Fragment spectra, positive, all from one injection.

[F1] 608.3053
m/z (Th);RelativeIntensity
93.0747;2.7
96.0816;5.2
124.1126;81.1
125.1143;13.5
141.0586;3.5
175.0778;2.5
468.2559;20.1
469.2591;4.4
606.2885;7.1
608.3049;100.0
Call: Fragments with one fitting formula: 124.1126 C8H14N+, 96.0816 C6H10N+. No confident formula. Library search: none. tR 3.2 min.

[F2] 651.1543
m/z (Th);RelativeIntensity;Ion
175.0368;7.5;
207.0643;10.4;C11H11O4+
271.0586;100.0;C15H11O5+
272.0609;14.3;
649.2864;3.2;
Call: Tentatively Malonylapiin, O=C(O)CC(=O)OCC1OC(Oc2cc(O)c3c(=O)cc(-c4ccc(O)cc4)oc3c2)C(OC2OCC(O)(CO)C2O)C(O)C1O or a related isomer (C29H30O17, [M+H]+). tR 3.3 min.
Possible structures (probability): 0.24 Malonylapiin, O=C(O)CC(=O)OCC1OC(Oc2cc(O)c3c(=O)cc(-c4ccc(O)cc4)oc3c2)C(OC2OCC(O)(CO)C2O)C(O)C1O as [M+H]+; 0.06 O=C(O)CC(=O)OCC1OC(Oc2cc3c(O)cc(O)cc3[o+]c2-c2ccc(O)cc2)C(OC2OCC(O)C(O)C2O)C(O)C1O as [M]+; 0.70 something else

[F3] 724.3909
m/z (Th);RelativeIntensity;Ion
96.0825;8.7;
124.1130;100.0;C8H14N+
125.1156;9.9;
142.1235;8.9;C8H16NO+
238.1441;5.5;C13H20NO3+
440.3137;3.5;
458.3257;49.3;C28H44NO4+
459.3279;14.5;
460.3383;9.2;
476.3346;5.4;C28H46NO5+
724.3893;17.1;precursor
Call: Tentative composition C37H58NO13+. tR 3.3 min.

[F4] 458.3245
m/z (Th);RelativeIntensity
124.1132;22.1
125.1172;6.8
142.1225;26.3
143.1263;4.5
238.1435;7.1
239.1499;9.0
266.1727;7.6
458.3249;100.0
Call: Fragments with one fitting formula: 124.1132 C8H14N+. Candidate ion formulas, none certain: C28H44NO4+ 0.30. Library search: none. tR 3.4 min.

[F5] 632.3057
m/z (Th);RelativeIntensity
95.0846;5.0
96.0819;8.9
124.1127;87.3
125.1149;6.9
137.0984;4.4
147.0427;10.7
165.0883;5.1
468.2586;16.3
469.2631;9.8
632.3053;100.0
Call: Fragments with one fitting formula: 124.1127 C8H14N+, 96.0819 C6H10N+. No confident formula. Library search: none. tR 3.5 min.

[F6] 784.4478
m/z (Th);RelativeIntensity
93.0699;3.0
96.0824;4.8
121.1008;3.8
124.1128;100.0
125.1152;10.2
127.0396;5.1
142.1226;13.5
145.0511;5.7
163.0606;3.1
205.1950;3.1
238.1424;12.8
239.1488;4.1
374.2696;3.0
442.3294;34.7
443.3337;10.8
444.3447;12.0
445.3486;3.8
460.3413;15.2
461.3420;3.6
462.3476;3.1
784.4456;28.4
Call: Mass differences fit C12H20O10 to 460.3413. Fragments with one fitting formula: 124.1128 C8H14N+. No confident formula. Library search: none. tR 3.6 min.

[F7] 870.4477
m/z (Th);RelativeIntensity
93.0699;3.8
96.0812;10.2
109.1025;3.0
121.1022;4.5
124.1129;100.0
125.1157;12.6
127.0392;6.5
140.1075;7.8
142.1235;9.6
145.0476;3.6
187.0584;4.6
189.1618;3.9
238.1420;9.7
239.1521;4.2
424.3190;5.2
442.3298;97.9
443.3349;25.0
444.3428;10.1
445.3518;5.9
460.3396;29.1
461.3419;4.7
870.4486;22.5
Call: Fragments with one fitting formula: 142.1235 C8H16NO+, 124.1129 C8H14N+, 96.0812 C6H10N+. No confident formula. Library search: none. tR 3.7 min.

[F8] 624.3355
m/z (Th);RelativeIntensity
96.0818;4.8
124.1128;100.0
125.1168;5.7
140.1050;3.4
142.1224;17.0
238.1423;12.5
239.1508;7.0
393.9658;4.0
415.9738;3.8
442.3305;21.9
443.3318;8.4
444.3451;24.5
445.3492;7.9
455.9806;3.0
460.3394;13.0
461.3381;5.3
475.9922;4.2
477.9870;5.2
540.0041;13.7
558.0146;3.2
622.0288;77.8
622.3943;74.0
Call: Tentative composition C32H50NO11+. This spectrum alone may not be enough to confirm it. tR 3.7 min.

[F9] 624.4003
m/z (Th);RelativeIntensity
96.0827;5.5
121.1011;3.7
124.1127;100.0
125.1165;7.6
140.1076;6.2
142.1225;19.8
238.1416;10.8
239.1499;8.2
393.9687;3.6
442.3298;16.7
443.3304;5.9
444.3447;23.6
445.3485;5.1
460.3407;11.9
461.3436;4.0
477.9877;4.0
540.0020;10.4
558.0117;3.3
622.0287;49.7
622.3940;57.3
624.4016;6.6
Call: Fragments with one fitting formula: 140.1076 C8H14NO+, 124.1127 C8H14N+. No confident formula. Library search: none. tR 3.8 min.

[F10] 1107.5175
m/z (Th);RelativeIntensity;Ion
149.1348;7.4;
271.2401;5.1;
279.0385;7.3;
363.0872;100.0;
364.0933;16.8;
365.1014;22.4;
366.1087;6.2;
490.2568;7.1;
562.2444;11.9;
621.3584;8.8;
637.3548;8.8;
765.4069;28.3;
766.4124;10.6;
767.4169;29.1;
768.4141;15.3;
769.4263;6.7;C36H65O17+
1107.5188;48.7;precursor
Call: Tentatively Capsianoside ii, C=CC(C)(CCC=C(C)CCC=C(C)CCC=C(C)COC1OC(C)C(O)C(OC2OC(COC3OC(C)C(O)C(O)C3O)C(O)C(O)C2O)C1O)OC1OC(CO)C(O)C(O)C1OC1OC(CO)C(O)C(O)C1O or a related isomer (C50H84O25, [M+Na]+). tR 3.8 min.
Possible structures for C50H84O25 [M+Na]+ (probability): 0.56 Capsianoside ii, C=CC(C)(CCC=C(C)CCC=C(C)CCC=C(C)COC1OC(C)C(O)C(OC2OC(COC3OC(C)C(O)C(O)C3O)C(O)C(O)C2O)C1O)OC1OC(CO)C(O)C(O)C1OC1OC(CO)C(O)C(O)C1O; 0.05 C=CC(C)(CCC=C(C)CCC=C(C)CCC=C(C)COC1OC(COC2OC(C)C(O)C(O)C2O)C(OC2OC(C)C(O)C(O)C2O)C(O)C1O)OC1OC(CO)C(OC2OC(CO)C(O)C(O)C2O)C(O)C1O; 0.05 C=CC(C)(CCC=C(C)CCC=C(C)CCC=C(C)COC1OC(COC2OC(C)C(O)C(O)C2O)C(OC2OC(C)C(O)C(O)C2O)C(O)C1O)OC1OC(CO)C(O)C(O)C1OC1OC(CO)C(O)C(O)C1O; 0.34 something else

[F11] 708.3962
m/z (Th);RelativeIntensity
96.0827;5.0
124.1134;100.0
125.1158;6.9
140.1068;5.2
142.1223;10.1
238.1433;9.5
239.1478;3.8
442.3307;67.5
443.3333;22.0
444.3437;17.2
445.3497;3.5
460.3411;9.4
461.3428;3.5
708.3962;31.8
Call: Tentative composition C37H58NO12+. tR 3.9 min.

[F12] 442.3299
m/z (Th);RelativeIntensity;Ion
124.1126;24.4;C8H14N+
142.1222;16.9;C8H16NO+
143.1257;4.9;
238.1412;6.5;
239.1496;7.4;
442.3305;100.0;precursor
Call: Tentative composition C28H44NO3+. tR 3.9 min.

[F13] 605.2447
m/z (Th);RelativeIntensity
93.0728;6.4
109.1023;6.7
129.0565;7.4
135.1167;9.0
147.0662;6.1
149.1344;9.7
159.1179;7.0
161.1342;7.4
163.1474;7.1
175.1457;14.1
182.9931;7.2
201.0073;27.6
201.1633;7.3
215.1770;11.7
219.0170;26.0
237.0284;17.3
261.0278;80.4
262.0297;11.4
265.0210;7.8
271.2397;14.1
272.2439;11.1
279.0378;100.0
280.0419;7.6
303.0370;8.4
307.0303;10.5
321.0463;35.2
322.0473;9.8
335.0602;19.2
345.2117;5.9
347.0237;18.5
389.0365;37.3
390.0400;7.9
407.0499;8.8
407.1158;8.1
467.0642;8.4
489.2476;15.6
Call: Fragments with one fitting formula: 159.1179 C12H15+, 135.1167 C10H15+, 109.1023 C8H13+. No confident formula. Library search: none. tR 3.9 min.

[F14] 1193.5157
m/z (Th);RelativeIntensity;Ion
149.1327;6.4;C11H17+
207.0707;8.5;
215.1756;11.3;
261.0303;9.4;
271.2436;7.3;C20H31+
279.0366;6.8;C9H11O10+
321.0472;6.3;C11H13O11+
363.0862;8.2;
365.1000;6.5;
389.0317;8.3;
389.1055;15.6;
405.0987;57.5;
406.1018;12.8;
407.1149;48.9;
408.1163;5.7;
414.1341;6.6;
449.0876;40.5;
450.0905;8.2;
451.1034;100.0;
452.1102;15.7;
467.0675;7.9;
489.2496;9.9;
490.2573;6.6;
619.3471;5.7;
635.3143;9.6;
765.4023;41.2;
766.4069;27.6;
767.4161;27.8;
768.4268;7.8;
783.4128;17.3;
1003.4455;5.8;
1047.4546;8.5;
1048.4698;9.9;
1149.5317;9.5;C52H86NaO26+ (loss of CO2)
1150.5372;6.0;
1193.5205;27.9;precursor
Call: C53H86NaO28+; most likely C53H86O28 as [M+Na]+. No structure assigned. Class: Prenol lipids. Another ion of the same compound would help confirm this. tR 3.9 min.

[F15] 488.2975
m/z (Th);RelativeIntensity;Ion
338.2551;4.0;C16H36NO6+ (loss of C10H7Na)
412.2839;7.1;
413.2647;8.2;C24H38NaO4+ (loss of C2H5NO2)
431.2711;3.3;
470.2857;6.9;C26H41NNaO5+ (loss of H2O)
488.2971;100.0;precursor
Call: Tentatively glycocholic acid, CC(CCC(=O)NCC(=O)O)C1CCC2C3C(O)CC4CC(O)CCC4(C)C3CC(O)C12C or a related isomer (C26H43NO6, [M+Na]+). tR 4.2 min.
Possible structures for C26H43NO6 [M+Na]+ (probability): 0.32 glycocholic acid, CC(CCC(=O)NCC(=O)O)C1CCC2C3C(O)CC4CC(O)CCC4(C)C3CC(O)C12C; 0.11 glycohyocholic acid, CC(CCC(=O)NCC(=O)O)C1CCC2C3C(O)C(O)C4CC(O)CCC4(C)C3CCC12C; 0.09 CC(CCC(=O)NCC(=O)O)C1CCC2C3(O)CCC4CC(O)CCC4(C)C3CC(O)C12C; 0.07 CC(CCC(=O)NCC(=O)O)C1CCC2C3CC(O)C4CC(O)CCC4(C)C3CC(O)C12C; 0.41 something else

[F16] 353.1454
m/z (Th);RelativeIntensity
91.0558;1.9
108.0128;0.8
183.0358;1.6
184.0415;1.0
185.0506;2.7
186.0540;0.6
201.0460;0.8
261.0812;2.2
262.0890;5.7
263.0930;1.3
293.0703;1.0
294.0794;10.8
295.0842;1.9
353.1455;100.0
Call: The ion is C25H22P+. tR 4.3 min.

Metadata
Organism or sample type: Capsicum annuum
Instrument: maXis
Method: maXis QTOF, C18, positive mode
Material: stem
Dataset: 3D Nightshade MaXis
Repository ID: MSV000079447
